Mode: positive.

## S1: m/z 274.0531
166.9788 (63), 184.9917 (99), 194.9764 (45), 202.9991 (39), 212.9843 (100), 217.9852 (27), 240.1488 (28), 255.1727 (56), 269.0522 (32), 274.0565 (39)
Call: Likely inorganic or metal-containing ion. A better scan would help confirm this. tR 4.8 min.

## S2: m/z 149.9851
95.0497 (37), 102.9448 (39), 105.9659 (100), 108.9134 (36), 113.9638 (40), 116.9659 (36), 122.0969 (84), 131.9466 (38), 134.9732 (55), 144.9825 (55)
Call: Neutral losses: 2 H2O to 113.9638. tR 4.7 min.

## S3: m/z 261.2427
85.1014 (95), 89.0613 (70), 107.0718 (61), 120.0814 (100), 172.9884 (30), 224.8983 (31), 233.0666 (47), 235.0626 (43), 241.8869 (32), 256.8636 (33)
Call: Not annotated. tR 4.7 min.

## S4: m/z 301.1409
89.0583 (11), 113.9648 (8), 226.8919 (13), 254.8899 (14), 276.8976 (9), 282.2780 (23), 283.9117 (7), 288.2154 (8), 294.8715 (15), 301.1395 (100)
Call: Ion formula probably C16H22NaO4+. A better scan would help confirm this. tR 4.8 min.

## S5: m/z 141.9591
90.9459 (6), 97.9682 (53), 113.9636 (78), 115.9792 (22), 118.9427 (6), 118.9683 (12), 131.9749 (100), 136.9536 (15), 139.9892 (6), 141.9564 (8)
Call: Likely inorganic or metal-containing ion. tR 5.5 min.

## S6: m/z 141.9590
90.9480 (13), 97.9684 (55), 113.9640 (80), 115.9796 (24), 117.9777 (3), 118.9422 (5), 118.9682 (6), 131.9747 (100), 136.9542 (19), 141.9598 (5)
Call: Likely inorganic or metal-containing ion. tR 5.0 min.

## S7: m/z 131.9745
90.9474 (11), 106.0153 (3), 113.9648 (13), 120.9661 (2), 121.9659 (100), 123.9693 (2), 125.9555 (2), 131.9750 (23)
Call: Likely iron adduct ion: FeC2H6NO2+. tR 5.5 min.

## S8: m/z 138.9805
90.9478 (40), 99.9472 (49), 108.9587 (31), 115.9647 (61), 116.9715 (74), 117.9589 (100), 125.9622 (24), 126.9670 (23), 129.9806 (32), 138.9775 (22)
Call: Likely inorganic or metal-containing ion. A better scan would help confirm this. tR 5.0 min.

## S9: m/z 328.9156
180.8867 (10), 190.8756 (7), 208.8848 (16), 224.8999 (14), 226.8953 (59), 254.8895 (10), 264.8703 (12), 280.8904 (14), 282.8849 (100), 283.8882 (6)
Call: Likely inorganic or metal-containing ion. tR 5.3 min.

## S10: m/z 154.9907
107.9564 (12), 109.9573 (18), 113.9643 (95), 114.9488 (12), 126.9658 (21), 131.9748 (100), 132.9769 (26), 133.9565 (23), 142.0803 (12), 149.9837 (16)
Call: Likely inorganic or metal-containing ion. A better scan would help confirm this. tR 5.3 min.

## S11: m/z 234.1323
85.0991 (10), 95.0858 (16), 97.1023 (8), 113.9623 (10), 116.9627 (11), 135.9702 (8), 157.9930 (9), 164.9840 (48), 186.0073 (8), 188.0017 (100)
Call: Unassigned. tR 5.7 min.

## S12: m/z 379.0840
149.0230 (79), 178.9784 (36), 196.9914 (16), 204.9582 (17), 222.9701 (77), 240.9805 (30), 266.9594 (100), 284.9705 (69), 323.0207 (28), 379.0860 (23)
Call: Neutral losses: C4H8 to 323.0207. Candidate ion formulas, none certain: C12H20NaO12+, score 0.22. tR 4.8 min.

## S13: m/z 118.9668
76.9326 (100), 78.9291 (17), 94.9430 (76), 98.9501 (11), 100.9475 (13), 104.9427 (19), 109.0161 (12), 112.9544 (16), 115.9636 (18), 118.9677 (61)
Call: Likely inorganic or metal-containing ion. tR 5.5 min.

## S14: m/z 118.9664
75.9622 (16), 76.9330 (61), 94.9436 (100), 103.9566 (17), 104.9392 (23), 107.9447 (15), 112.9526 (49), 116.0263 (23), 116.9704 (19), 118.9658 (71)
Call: Likely inorganic or metal-containing ion. tR 5.0 min.

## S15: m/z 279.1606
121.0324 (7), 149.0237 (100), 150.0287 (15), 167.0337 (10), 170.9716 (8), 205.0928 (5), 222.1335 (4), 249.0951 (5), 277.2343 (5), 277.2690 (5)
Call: Likely formula C16H22O4 ([M+H]+, ion C16H23O4+). Likely class: Benzene and substituted derivatives. tR 5.7 min.
Peaks:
  149.0237: C8H5O3+ (loss of C8H18O)
  167.0337: C8H7O4+ (loss of C8H16)

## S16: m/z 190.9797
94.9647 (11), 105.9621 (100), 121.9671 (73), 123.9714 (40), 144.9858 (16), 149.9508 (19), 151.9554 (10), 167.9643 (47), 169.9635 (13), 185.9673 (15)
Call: Likely inorganic or metal-containing ion. A better scan would help confirm this. tR 5.7 min.

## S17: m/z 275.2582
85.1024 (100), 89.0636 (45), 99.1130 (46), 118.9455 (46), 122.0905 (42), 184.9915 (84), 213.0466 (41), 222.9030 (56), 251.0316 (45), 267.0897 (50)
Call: Ion formula probably C16H35O3+. Some main peaks are unassigned, so the spectrum may be mixed. tR 5.2 min.

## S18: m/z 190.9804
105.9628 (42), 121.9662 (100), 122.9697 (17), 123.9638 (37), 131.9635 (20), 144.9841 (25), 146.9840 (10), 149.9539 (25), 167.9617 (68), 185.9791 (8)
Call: Likely inorganic or metal-containing ion. tR 4.7 min.

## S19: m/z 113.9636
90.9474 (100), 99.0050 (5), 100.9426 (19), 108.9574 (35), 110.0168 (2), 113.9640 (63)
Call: Likely inorganic or metal-containing ion. tR 4.9 min.

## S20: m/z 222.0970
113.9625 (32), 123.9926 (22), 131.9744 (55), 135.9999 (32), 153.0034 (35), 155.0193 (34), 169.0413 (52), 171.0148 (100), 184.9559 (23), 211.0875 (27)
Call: No annotation. tR 5.4 min.

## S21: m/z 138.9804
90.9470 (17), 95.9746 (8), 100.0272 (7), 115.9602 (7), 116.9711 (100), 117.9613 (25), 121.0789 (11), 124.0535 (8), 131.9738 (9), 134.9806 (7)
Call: Likely inorganic or metal-containing ion. tR 5.6 min.

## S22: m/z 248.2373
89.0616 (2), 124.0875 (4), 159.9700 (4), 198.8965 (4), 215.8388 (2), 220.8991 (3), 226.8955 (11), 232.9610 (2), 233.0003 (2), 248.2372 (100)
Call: No annotation. tR 5.0 min.

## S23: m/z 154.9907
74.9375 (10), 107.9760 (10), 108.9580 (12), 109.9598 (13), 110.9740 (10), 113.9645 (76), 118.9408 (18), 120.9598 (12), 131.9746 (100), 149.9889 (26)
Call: Likely inorganic or metal-containing ion. tR 4.8 min.

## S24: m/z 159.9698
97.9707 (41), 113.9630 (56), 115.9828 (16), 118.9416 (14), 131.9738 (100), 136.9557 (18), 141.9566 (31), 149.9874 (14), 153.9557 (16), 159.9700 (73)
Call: Likely inorganic or metal-containing ion. tR 5.0 min.

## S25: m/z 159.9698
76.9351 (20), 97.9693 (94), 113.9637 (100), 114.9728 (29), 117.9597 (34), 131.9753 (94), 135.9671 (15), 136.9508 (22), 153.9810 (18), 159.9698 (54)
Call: Ion formula probably C4H2NO4S+. tR 5.5 min.
Peaks:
  97.9693: C3NOS+ (loss of CH2O3)
  113.9637: C3NO2S+ (loss of CH2O2)
  114.9728: C3HNO2S+•
  117.9597: C2NO3S+ (loss of C2H2O)
  131.9753: C3H2NO3S+ (loss of CO)
  159.9698: precursor

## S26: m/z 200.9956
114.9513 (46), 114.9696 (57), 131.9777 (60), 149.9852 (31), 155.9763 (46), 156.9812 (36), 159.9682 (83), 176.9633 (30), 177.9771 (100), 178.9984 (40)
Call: No annotation. tR 5.7 min.

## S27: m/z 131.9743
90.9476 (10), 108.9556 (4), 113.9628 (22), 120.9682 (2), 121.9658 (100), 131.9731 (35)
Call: Likely iron adduct ion: FeC2H6NO2+. tR 5.0 min.

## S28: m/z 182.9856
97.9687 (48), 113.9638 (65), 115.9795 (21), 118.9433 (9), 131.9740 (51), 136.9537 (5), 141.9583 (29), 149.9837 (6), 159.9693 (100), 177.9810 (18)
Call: Likely inorganic or metal-containing ion. tR 4.9 min.

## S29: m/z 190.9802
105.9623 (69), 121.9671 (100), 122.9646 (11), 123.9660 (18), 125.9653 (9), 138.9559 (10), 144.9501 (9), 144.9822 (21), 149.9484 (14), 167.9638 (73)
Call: Likely inorganic or metal-containing ion. A better scan would help confirm this. tR 5.3 min.

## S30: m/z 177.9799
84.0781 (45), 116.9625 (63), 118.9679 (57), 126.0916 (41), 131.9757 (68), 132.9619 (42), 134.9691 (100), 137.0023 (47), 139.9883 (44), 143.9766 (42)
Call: Unknown. tR 4.7 min.

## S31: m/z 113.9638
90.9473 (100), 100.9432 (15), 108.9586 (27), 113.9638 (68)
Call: Likely inorganic or metal-containing ion. tR 5.4 min.

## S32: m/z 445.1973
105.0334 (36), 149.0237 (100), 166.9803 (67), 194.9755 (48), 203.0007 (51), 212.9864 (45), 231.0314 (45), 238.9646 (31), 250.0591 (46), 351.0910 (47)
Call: No confident match or formula. tR 4.9 min.

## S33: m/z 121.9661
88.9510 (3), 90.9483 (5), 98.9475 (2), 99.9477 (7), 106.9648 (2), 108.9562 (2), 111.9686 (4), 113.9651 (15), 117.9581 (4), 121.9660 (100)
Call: Likely inorganic or metal-containing ion. tR 5.0 min.

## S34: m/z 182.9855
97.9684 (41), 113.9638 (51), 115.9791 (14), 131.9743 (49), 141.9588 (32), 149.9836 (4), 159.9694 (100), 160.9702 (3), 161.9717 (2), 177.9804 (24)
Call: Likely inorganic or metal-containing ion. tR 5.4 min.

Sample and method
Instrument: maXis
Run type: blank
Dataset: AMG 500 09202016
Accession: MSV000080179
